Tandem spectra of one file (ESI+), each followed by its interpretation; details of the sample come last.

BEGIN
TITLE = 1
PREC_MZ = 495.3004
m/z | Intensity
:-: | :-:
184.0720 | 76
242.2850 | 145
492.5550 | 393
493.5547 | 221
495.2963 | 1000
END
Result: Composition C29H45NaO3P+; not identified further. This ion alone may not settle the call. Observed at 9.8 min.

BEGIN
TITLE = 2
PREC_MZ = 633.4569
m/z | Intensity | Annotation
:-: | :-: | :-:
304.2597 | 74 | 
353.2639 | 280 | C19H38NaO4+
354.2737 | 53 | 
633.4571 | 1000 | C32H66NaO10+ precursor
END
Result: Ion formula probably C32H66NaO10+. This ion alone may not settle the call. Confidence 0.64. Observed at 8.5 min.

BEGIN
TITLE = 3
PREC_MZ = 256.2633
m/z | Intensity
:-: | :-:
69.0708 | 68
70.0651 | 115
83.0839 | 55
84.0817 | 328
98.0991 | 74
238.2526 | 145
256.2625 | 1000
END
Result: Composition C16H34NO+; not identified further. This scan alone may not settle the call. Observed at 9.2 min.

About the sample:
Source given for the study: food metagenome
Instrument: maXis
Extract: ethanol
Method: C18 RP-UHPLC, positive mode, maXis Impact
Dataset: GFOP - Food - Plate8 normalLQ
Tags: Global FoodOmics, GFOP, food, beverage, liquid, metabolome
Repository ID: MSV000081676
